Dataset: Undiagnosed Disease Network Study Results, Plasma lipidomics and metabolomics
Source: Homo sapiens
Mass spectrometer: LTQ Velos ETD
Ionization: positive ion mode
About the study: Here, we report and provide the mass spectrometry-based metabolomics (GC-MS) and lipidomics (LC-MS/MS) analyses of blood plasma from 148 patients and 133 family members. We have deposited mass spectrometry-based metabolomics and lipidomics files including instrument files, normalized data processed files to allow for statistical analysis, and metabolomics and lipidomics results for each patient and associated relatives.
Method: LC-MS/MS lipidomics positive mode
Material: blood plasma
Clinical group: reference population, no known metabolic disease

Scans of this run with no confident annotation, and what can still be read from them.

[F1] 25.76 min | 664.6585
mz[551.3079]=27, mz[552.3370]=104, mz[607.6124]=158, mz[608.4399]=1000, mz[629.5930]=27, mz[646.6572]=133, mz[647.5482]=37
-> Ion formula probably C43H86NO3+. A better scan would help confirm this. Some main peaks are unassigned, so the spectrum may be mixed.

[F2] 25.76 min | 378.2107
mz[95.0850]=430 "C7H11+", mz[97.0642]=1000 "C6H9O+", mz[99.0433]=986 "C5H7O2+", mz[109.1007]=632 "C8H13+", mz[113.0588]=630 "C6H9O2+", mz[115.0745]=553 "C6H11O2+", mz[123.0799]=762 "C8H11O+", mz[123.1169]=389 "C9H15+", mz[131.0696]=441 "C6H11O3+", mz[141.0906]=564 "C8H13O2+", mz[180.8164]=352, mz[209.9496]=332, mz[246.7196]=319, mz[360.1157]=491, mz[360.2668]=637
-> Ion formula probably C17H32NO8+. This spectrum alone may not be enough to confirm it.
Possible structures for C17H28O8 [M+NH4]+ (probability): 13% C(OCC(COCC1CO1)(COCC1CO1)COCC1CO1)C1CO1 | 87% not listed

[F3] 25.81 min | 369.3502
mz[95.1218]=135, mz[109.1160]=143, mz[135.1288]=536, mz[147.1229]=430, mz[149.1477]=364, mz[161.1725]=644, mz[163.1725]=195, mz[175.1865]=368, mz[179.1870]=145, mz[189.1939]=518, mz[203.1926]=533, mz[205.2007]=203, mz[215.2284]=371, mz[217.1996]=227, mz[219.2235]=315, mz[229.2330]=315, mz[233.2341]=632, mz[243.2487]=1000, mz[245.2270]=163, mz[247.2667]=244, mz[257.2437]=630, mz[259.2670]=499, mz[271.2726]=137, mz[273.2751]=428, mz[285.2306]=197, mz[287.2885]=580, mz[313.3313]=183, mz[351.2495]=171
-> Ion formula probably C27H45+. A better scan would help confirm this. Some main peaks are unassigned, so the spectrum may be mixed.

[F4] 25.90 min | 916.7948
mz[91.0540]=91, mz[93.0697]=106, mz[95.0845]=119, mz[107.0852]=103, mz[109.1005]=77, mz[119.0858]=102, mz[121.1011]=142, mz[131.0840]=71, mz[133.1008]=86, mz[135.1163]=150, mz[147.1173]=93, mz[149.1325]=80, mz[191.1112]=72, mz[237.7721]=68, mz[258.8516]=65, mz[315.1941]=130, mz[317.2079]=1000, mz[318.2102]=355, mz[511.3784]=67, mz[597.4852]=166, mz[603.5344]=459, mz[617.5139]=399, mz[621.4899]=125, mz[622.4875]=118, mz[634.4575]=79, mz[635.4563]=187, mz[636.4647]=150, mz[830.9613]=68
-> Composition C57H106NO7+; not identified further. A better scan would help confirm this.

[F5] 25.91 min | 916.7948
mz[595.5011]=29, mz[597.5360]=69, mz[601.6572]=48, mz[603.5920]=571, mz[617.5829]=1000 "C41H77O3+", mz[618.2758]=21, mz[619.5292]=95 "C39H71O5+", mz[621.4541]=26, mz[899.7743]=742, mz[916.8022]=34 "C57H106NO7+ precursor"
-> Composition C57H106NO7+; not identified further. Likely class: Glycerolipids. A better scan would help confirm this.

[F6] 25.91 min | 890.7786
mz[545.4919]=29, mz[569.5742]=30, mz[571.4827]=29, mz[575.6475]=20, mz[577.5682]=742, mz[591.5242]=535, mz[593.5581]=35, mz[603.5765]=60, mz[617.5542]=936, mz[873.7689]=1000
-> Ion formula probably C55H104NO7+. A better scan would help confirm this.

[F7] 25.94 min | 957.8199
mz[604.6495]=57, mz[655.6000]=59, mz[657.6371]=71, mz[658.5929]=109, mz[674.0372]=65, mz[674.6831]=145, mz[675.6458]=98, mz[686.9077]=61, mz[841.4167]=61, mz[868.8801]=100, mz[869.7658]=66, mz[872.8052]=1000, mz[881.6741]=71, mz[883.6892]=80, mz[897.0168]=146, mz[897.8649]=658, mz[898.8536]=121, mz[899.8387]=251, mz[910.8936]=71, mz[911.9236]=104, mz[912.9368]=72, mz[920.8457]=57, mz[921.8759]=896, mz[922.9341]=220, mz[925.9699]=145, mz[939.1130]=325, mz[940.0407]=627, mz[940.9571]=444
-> Ion formula probably C59H109N2O7+. Another ion of the same compound would help confirm this.

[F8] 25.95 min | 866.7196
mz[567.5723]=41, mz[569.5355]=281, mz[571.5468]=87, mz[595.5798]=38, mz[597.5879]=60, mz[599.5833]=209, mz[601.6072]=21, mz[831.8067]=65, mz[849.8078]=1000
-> Composition C55H96NO6+; not identified further. A better scan would help confirm this. Some main peaks are unassigned, so the spectrum may be mixed.

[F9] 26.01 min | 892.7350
mz[593.5778]=32, mz[595.5455]=253 "C41H71O2+", mz[597.5000]=406, mz[599.4999]=50 "C39H67O4+", mz[857.7503]=67, mz[875.7339]=1000 "C57H97NO5+•", mz[892.7465]=41 "C57H98NO6+ precursor"
-> Ion formula probably C57H98NO6+. A better scan would help confirm this.

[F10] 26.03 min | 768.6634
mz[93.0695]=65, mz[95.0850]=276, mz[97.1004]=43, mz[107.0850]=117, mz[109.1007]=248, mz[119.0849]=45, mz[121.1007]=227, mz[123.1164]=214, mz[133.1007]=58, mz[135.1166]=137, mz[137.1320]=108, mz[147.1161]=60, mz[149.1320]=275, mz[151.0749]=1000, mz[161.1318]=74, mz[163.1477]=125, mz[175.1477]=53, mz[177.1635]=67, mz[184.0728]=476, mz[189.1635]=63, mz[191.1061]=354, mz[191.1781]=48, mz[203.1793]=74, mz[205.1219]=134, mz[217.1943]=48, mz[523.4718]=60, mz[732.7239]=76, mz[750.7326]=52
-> Low-mass fragments fit 163.1477 C12H19+, 161.1318 C12H17+, 149.1320 C11H17+, 147.1161 C11H15+, 137.1320 C10H17+, 135.1166 C10H15+, 133.1007 C10H13+, 123.1164 C9H15+, 121.1007 C9H13+, 109.1007 C8H13+, 107.0850 C8H11+, 95.0850 C7H11+, 93.0695 C7H9+.

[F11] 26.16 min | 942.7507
mz[267.2197]=30, mz[269.2471]=36, mz[285.2298]=32, mz[287.2262]=33, mz[335.2809]=31, mz[337.2850]=194, mz[571.5378]=21, mz[597.4926]=470, mz[599.5190]=42 "C43H67O+", mz[619.5447]=34, mz[621.5276]=1000 "C45H67N+•", mz[623.5007]=849 "C41H67O4+", mz[625.4940]=49 "C44H65O2+", mz[645.5011]=183, mz[647.5291]=134, mz[907.7701]=71, mz[925.7524]=902 "C61H99NO5+•"
-> Ion formula probably C61H100NO6+. Likely class: Glycerolipids. A better scan would help confirm this.

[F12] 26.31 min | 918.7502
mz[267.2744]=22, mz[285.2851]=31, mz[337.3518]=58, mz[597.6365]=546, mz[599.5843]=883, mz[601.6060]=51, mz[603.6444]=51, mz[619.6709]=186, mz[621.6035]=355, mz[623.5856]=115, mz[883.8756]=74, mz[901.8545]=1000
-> Ion formula probably C59H100NO6+. A better scan would help confirm this.

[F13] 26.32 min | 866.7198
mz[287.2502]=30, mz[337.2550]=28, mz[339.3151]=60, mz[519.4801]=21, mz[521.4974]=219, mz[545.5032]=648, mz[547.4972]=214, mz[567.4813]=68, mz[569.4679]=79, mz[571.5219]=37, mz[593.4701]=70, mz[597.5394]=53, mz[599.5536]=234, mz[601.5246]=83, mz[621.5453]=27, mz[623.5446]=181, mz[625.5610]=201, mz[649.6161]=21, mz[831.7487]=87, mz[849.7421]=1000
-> Ion formula probably C55H96NO6+.

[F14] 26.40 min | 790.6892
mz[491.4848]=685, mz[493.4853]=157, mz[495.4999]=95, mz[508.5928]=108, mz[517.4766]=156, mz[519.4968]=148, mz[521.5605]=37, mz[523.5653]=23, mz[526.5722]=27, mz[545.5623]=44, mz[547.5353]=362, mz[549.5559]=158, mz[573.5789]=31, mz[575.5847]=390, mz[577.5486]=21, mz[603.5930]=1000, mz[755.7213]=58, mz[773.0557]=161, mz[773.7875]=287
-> Ion formula probably C49H92NO6+.

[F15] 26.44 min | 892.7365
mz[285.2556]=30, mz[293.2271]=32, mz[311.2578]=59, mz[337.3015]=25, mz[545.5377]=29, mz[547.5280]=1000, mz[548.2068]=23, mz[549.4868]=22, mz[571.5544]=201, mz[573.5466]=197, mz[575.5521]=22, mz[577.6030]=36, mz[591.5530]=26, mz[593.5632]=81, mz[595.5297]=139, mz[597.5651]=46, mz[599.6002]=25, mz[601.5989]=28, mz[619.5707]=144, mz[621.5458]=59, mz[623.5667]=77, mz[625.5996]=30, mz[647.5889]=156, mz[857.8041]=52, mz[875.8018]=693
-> Composition C57H98NO6+; not identified further. A better scan would help confirm this.

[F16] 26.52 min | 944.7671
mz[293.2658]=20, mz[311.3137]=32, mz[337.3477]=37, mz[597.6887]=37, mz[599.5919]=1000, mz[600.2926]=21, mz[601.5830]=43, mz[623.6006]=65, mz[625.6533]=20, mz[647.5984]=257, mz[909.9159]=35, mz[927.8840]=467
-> Ion formula probably C61H102NO6+. A better scan would help confirm this.

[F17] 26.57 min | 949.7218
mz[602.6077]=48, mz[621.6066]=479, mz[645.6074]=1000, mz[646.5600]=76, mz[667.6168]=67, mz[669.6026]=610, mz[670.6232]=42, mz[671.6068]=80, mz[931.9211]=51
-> Composition C61H98NaO6+; not identified further. A better scan would help confirm this.

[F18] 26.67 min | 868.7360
mz[545.5059]=27, mz[547.4907]=426 "C32H67O6+", mz[549.5028]=80 "C39H65O+", mz[569.4771]=97 "C34H65O6+", mz[571.5045]=149, mz[573.5155]=107, mz[575.5060]=156 "C40H65NO+•", mz[595.4957]=87, mz[597.5188]=64, mz[599.5419]=134, mz[601.5382]=447 "C36H73O6+", mz[603.5962]=21, mz[623.5369]=71 "C42H71O3+", mz[625.5290]=34, mz[833.7410]=86, mz[851.7307]=1000 "C55H97NO5+•", mz[868.7451]=63 "C55H98NO6+ precursor"
-> Composition C55H98NO6+; not identified further. A better scan would help confirm this.

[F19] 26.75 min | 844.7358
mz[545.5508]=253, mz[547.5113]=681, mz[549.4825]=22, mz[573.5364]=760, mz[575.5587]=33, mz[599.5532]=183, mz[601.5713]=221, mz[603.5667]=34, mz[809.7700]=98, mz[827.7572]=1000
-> Composition C53H98NO6+; not identified further. A better scan would help confirm this.
